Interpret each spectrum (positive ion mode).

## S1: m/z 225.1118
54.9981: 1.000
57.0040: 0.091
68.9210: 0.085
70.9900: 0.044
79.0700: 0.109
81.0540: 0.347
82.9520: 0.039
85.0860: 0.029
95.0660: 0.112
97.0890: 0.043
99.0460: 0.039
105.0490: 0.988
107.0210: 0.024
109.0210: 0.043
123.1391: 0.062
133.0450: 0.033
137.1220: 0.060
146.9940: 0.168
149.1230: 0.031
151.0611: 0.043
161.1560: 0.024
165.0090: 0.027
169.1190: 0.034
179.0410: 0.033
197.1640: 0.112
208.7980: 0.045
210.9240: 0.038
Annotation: Composition C12H17O4+; not identified further. This scan alone may not settle the call. It comes off at 39.1 min.

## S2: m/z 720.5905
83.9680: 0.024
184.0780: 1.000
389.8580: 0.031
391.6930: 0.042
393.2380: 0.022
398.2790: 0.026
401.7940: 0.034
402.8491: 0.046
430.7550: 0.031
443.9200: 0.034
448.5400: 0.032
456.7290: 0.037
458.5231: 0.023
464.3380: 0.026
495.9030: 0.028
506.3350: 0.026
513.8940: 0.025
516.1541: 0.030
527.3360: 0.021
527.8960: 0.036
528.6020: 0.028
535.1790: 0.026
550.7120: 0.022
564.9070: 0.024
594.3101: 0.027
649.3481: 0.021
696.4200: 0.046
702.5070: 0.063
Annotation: Best ion formula, uncertain: C40H83NO7P+. Some main peaks are unassigned, so the spectrum may be mixed. It comes off at 39.1 min.

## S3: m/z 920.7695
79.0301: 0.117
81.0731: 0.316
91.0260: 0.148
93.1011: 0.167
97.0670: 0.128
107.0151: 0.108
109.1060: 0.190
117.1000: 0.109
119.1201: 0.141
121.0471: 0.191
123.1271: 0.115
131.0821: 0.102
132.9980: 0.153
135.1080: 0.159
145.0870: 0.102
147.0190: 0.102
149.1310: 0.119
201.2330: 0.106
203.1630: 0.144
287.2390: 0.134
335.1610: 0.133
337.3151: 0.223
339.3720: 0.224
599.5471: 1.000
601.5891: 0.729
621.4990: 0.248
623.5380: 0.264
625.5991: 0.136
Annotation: Composition C59H102NO6+; not identified further. It comes off at 39.1 min.

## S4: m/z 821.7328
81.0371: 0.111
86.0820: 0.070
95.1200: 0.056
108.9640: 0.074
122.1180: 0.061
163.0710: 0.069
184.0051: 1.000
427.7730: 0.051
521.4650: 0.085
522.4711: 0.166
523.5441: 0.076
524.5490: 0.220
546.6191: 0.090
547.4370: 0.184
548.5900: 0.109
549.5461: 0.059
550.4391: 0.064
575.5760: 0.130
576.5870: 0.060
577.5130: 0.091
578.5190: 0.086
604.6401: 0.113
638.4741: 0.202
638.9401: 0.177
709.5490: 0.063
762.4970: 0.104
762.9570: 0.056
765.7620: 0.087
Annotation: Best ion formula, uncertain: C50H97N2O6+. This ion alone may not settle the call. Some main peaks are unassigned, so the spectrum may be mixed. It comes off at 39.1 min.

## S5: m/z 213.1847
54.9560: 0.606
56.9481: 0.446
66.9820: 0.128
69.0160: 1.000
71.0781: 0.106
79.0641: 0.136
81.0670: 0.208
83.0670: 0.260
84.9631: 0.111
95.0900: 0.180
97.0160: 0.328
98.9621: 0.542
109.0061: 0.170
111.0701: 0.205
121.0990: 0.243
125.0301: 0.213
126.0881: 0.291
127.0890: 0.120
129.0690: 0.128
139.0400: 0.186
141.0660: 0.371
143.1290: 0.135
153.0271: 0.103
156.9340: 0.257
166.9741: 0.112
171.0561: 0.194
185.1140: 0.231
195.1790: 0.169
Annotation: Best ion formula, uncertain: C13H25O2+. The call may need more than this one scan. Some main peaks are unassigned, so the spectrum may be mixed. It comes off at 39.1 min.

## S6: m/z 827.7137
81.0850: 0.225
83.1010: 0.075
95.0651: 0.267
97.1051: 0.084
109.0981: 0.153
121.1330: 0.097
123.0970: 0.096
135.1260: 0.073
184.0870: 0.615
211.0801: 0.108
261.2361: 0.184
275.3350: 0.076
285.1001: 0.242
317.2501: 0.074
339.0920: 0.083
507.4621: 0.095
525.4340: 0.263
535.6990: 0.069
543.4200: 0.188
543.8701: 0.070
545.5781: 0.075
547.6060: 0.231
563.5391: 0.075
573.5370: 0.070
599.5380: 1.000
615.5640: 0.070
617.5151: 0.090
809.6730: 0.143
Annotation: Best ion formula, uncertain: C53H95O6+. It comes off at 39.1 min.

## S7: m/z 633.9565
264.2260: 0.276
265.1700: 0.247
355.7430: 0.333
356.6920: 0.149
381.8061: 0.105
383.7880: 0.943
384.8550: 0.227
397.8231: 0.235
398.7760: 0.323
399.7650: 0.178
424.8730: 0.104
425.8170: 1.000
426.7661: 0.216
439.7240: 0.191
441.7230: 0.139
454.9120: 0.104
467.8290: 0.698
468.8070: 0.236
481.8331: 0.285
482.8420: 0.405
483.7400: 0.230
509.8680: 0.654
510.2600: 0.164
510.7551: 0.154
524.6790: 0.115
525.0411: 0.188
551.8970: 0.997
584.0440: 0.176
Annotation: Reads as inorganic or metal-containing ion. It comes off at 39.1 min.

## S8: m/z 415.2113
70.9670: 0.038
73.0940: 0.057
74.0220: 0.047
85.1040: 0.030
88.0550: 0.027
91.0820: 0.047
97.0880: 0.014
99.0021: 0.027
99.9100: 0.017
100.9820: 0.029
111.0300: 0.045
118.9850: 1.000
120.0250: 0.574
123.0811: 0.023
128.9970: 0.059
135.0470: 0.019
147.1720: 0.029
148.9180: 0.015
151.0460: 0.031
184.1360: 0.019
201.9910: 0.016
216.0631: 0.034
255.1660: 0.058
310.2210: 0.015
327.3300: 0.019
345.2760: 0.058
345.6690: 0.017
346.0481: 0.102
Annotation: Best ion formula, uncertain: C24H31O6+. This scan alone may not settle the call. Some main peaks are unassigned, so the spectrum may be mixed. It comes off at 39.2 min.

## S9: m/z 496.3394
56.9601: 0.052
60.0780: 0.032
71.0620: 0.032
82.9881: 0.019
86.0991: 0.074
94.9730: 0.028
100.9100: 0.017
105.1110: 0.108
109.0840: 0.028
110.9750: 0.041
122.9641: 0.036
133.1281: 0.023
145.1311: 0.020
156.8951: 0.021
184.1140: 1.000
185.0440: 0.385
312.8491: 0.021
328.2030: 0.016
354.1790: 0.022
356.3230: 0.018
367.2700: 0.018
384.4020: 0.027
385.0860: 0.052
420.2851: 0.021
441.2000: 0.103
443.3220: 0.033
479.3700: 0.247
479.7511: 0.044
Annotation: Best ion formula, uncertain: C24H51NO7P+. This scan alone may not settle the call. Some main peaks are unassigned, so the spectrum may be mixed. It comes off at 39.1 min.

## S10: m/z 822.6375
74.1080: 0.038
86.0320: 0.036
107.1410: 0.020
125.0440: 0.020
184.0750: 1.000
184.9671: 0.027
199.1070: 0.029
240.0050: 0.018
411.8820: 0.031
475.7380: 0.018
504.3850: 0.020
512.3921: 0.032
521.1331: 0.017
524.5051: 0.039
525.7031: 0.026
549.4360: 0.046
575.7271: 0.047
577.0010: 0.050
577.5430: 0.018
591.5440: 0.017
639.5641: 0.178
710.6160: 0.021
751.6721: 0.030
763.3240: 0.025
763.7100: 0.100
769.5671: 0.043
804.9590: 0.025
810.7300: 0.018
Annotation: Likely formula C48H88NO7P ([M+H]+, ion C48H89NO7P+). Class: Glycerophospholipids. It comes off at 39.1 min.
Peak formulas, by exact mass: 184.0750 C12H10NO+

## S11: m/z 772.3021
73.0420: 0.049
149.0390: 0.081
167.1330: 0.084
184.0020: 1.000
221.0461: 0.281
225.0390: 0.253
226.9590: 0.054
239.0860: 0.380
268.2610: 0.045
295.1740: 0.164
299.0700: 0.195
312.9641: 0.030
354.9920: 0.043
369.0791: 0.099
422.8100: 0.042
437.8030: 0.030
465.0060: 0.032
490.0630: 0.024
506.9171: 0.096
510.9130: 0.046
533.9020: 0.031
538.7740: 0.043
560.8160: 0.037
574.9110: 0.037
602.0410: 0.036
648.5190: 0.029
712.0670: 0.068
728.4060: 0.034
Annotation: Best ion formula, uncertain: C35H50NO18+. It comes off at 39.1 min.
Peak formulas, by exact mass: 225.0390 C10H9O6+; 295.1740 C13H27O7+; 299.0700 C20H11O3+; 354.9920 C13H7O12+

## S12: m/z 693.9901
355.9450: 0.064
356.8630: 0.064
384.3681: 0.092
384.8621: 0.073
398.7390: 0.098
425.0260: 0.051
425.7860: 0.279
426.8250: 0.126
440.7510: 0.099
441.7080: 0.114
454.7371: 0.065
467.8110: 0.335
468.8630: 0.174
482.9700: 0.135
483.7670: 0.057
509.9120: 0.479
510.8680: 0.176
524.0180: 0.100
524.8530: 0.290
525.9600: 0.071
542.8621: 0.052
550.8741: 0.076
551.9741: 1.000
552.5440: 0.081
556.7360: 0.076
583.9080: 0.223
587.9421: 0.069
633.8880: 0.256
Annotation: Reads as inorganic or metal-containing ion. It comes off at 39.2 min.

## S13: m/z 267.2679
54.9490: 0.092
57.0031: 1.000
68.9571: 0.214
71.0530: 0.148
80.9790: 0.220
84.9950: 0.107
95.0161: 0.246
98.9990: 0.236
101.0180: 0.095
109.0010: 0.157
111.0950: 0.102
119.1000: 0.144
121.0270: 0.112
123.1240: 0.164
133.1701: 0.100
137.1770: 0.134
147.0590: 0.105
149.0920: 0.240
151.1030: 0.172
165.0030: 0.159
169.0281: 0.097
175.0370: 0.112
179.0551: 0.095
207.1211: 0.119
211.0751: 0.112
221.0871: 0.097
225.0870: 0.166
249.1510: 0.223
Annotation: Unknown. It comes off at 39.1 min.

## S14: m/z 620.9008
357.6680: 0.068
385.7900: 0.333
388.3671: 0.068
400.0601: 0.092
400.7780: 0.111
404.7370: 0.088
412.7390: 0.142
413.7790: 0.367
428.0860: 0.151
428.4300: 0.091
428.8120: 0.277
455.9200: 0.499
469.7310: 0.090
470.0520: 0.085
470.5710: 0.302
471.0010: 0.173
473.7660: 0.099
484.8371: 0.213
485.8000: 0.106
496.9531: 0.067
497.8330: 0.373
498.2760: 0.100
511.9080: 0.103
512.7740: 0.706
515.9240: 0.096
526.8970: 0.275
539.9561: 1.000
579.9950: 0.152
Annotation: Reads as inorganic or metal-containing ion. It comes off at 39.2 min.

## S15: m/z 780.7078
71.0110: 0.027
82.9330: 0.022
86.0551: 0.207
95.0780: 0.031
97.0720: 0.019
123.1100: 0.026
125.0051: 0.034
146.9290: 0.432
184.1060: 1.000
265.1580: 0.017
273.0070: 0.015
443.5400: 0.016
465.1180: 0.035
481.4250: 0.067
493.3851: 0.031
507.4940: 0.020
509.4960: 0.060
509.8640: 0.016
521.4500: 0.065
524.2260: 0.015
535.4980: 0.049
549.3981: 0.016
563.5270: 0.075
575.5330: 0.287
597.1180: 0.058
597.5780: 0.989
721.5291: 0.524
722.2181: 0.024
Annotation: Best ion formula, uncertain: C48H94NO6+. Some main peaks are unassigned, so the spectrum may be mixed. It comes off at 39.1 min.

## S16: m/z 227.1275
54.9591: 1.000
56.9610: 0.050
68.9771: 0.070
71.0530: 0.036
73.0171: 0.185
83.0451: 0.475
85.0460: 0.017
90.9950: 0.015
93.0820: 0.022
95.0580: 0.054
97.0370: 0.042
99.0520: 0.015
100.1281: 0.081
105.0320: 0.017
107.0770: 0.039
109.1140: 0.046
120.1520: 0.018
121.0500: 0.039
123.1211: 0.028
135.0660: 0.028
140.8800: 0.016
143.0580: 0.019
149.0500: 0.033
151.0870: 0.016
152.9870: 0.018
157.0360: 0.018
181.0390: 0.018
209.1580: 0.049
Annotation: Best ion formula, uncertain: C12H19O4+. This scan alone may not settle the call. Some main peaks are unassigned, so the spectrum may be mixed. It comes off at 39.1 min.

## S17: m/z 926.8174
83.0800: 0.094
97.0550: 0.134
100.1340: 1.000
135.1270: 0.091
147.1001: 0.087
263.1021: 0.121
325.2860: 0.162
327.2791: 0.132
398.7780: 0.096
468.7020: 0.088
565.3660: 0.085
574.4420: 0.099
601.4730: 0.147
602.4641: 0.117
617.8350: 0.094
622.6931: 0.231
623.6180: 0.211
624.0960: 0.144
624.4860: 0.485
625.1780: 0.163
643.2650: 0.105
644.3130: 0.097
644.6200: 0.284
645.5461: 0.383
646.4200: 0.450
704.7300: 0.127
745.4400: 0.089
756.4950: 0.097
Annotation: Best ion formula, uncertain: C59H108NO6+. It comes off at 39.2 min.

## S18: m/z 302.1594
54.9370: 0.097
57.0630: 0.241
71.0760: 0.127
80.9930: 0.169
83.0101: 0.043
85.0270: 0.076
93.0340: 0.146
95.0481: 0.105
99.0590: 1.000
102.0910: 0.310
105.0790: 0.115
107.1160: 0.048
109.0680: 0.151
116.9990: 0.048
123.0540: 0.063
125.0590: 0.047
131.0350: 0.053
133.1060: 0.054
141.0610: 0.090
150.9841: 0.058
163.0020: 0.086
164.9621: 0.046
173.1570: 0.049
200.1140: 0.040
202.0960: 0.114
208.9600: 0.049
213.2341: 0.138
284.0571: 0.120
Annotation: Best ion formula, uncertain: C14H24NO6+. This scan alone may not settle the call. Some main peaks are unassigned, so the spectrum may be mixed. It comes off at 39.1 min.

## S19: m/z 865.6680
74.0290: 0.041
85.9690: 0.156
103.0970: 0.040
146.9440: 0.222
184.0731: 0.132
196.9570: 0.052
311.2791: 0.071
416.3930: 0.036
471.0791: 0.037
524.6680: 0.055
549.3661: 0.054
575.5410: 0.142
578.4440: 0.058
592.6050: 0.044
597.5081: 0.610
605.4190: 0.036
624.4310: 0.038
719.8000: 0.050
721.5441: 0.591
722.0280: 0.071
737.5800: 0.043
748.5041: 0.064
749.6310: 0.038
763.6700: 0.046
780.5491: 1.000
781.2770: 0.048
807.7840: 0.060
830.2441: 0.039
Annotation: Best ion formula, uncertain: C53H94KO6+. This ion alone may not settle the call. Some main peaks are unassigned, so the spectrum may be mixed. It comes off at 39.1 min.

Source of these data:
Sample origin: Homo sapiens
Mass spectrometer: Orbitrap Eclipse
Preparation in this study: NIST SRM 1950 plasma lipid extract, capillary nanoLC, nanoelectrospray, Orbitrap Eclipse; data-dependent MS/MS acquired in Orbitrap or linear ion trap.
Study design: Lipidomics of NIST SRM 1950 reference plasma was used to test a capillary LC/nanoelectrospray method on an Orbitrap Tribrid instrument. MS/MS acquisition in the Orbitrap analyzer was compared with acquisition in the quadrupole linear ion trap (QLT), each in triplicate.
Method: MS/MS in quadrupole linear ion trap
Material: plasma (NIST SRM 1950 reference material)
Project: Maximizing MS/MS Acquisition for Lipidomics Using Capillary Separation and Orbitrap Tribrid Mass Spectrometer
